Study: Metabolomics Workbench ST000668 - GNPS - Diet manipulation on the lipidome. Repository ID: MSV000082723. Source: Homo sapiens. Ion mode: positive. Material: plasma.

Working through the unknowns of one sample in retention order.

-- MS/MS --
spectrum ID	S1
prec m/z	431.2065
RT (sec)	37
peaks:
(133.0634 999) [C9H9O+]
(119.0862 315) [C9H11+]
(135.0783 227)
(397.1939 216)
(129.0553 85) [C6H9O3+]
(415.2075 83)
(281.1324 79) [C22H17+]
(297.1252 47) [C22H17O+]
-> Best ion formula, uncertain: C24H31O7+.

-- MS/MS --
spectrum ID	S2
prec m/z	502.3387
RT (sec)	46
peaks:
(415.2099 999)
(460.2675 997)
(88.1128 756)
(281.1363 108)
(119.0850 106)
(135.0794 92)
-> Low-mass fragments fit 119.0850 C9H11+, 88.1128 C5H14N+.

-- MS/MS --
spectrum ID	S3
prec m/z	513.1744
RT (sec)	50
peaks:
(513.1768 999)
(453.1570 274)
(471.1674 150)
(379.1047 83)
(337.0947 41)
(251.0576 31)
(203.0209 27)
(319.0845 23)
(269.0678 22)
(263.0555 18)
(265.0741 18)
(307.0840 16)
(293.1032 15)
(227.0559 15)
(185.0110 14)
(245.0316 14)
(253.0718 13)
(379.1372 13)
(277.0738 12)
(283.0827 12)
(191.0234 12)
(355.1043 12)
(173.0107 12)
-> Mass differences fit C2H2O to 471.1674, C2H4O2 to 453.1570.

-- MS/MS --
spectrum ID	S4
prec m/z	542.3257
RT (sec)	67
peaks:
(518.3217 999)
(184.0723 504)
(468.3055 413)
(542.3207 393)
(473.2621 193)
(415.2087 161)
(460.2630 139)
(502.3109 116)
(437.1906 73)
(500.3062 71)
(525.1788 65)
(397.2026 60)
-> The ion is C28H49NO7P+.

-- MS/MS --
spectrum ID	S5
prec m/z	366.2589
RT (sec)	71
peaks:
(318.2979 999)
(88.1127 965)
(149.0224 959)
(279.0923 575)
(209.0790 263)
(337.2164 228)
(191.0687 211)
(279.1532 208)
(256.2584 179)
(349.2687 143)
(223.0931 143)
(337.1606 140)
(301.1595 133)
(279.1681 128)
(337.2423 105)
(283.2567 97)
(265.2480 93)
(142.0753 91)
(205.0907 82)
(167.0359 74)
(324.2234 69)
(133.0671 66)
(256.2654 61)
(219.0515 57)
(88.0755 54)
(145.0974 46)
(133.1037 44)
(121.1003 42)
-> Low-mass fragments fit 88.1127 C5H14N+, 88.0755 C4H10NO+.

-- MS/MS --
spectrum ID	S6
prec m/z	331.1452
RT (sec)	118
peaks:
(235.1470 999) [C18H19+ loss of CH5O3P]
(220.1233 795)
(331.1445 236) [C19H24O3P+ precursor]
(205.0993 93)
(149.0232 59)
(314.1461 47)
-> Best ion formula, uncertain: C19H24O3P+. May be an in-source fragment.

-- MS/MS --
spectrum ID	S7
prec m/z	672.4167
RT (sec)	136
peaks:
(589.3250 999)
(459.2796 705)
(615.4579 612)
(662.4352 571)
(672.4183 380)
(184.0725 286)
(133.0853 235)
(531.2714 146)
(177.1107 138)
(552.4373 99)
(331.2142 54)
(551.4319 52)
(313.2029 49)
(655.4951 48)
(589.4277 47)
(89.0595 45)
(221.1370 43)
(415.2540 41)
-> Best ion formula, uncertain: C33H64NNaO9P+. This ion alone may not settle the call.

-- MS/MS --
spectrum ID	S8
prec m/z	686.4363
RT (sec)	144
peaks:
(576.3298 999) [C28H51NO9P+]
(531.2731 933) [C26H44O9P+]
(686.4368 860) [C36H65NO9P+ precursor]
(540.4458 288)
(184.0728 227) [C5H15NO4P+]
(626.4490 154)
(397.2006 116)
(263.1270 88) [C15H19O4+]
(411.1811 63)
(307.1191 41)
-> Tentatively the lipid PS 30:2 (C36H66NO10P, [M+H-H2O]+).

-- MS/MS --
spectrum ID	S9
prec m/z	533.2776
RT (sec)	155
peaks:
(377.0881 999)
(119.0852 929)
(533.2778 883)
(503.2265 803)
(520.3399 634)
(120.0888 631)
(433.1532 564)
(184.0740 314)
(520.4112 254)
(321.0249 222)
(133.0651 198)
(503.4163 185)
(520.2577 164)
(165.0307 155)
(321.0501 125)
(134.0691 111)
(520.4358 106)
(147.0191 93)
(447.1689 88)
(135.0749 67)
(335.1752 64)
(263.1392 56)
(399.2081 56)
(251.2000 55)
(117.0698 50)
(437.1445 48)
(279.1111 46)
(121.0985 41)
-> Low-mass fragments fit 119.0852 C9H11+, 117.0698 C9H9+.

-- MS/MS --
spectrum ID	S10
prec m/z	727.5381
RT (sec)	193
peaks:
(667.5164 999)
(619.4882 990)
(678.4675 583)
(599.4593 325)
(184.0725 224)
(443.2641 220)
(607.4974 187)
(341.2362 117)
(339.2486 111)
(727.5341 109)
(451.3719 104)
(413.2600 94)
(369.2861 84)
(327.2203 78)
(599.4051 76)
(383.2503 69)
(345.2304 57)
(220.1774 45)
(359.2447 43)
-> Mass differences fit C2H4O2 to 667.5164. Ranked ion formulas (unconfirmed): C40H76N2O7P+ 0.08.

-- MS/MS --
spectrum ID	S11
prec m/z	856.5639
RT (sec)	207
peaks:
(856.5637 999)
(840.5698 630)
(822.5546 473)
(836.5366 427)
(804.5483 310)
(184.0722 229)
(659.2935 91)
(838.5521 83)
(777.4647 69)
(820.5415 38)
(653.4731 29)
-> Best ion formula, uncertain: C46H83NO11P+.

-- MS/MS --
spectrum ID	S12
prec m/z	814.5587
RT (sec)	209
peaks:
(814.5528 999) [C44H81NO10P+ precursor]
(796.5433 890) [C44H79NO9P+ loss of H2O]
(778.5323 543) [C44H77NO8P+ loss of 2 H2O]
(724.4300 340)
(184.0723 324) [C5H15NO4P+]
(695.3543 262)
(637.3085 172)
(646.4048 78) [C33H61NO9P+]
(682.3588 68)
-> Tentatively the lipid PC O-36:5;O3 (C44H80NO10P, [M+H]+).

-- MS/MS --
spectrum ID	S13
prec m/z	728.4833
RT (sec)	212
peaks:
(503.3676 999) [C31H52O3P+]
(728.4820 784) [C39H71NO9P+ precursor]
(413.2653 572) [C19H42O7P+]
(184.0720 218) [C5H15NO4P+]
(478.3871 181) [C29H52NO4+]
(623.2969 143)
(492.3983 86)
(623.4365 78)
(425.3203 65)
(503.4442 45) [C33H59O3+]
(475.2966 44)
(623.5081 43)
-> Tentatively the lipid PS O-33:4 (C39H70NO9P, [M+H]+).

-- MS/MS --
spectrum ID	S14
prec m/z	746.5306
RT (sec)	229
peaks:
(401.3391 999) [C27H45O2+]
(728.5179 633) [C40H75NO8P+ loss of H2O]
(746.5318 476) [C40H77NO9P+ precursor]
(184.0726 383) [C5H15NO4P+]
(423.3368 138)
(383.3289 59) [C27H43O+]
-> Probably PC 32:2;O, C40H76NO9P, as [M+H]+.

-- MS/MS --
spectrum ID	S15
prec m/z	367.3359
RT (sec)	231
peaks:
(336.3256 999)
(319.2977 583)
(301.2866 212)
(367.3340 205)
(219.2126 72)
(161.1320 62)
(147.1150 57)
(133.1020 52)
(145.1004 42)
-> Low-mass fragments fit 161.1320 C12H17+, 133.1020 C10H13+.

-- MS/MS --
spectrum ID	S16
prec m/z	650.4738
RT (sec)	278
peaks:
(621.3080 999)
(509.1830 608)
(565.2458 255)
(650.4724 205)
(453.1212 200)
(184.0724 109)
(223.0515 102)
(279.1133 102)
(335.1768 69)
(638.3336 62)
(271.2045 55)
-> Best ion formula, uncertain: C34H69NO8P+. Much of the strong signal is not assigned to this ion.

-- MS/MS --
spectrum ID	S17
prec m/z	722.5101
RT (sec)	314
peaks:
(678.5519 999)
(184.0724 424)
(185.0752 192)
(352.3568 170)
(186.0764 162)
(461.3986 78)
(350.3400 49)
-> Best ion formula, uncertain: C41H73NO7P+. Much of the strong signal is not assigned to this ion.

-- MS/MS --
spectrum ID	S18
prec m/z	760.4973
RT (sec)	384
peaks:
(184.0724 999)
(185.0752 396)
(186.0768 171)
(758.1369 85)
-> Best ion formula, uncertain: C40H77KNNaO6P+. This ion alone may not settle the call.

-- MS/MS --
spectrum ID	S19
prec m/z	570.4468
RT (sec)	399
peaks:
(369.3488 999) [C27H45+]
(570.4482 160) [C36H60NO4+ precursor]
(161.1319 124) [C12H17+]
(147.1160 66) [C11H15+]
(257.2210 57)
-> Best ion formula, uncertain: C36H60NO4+.
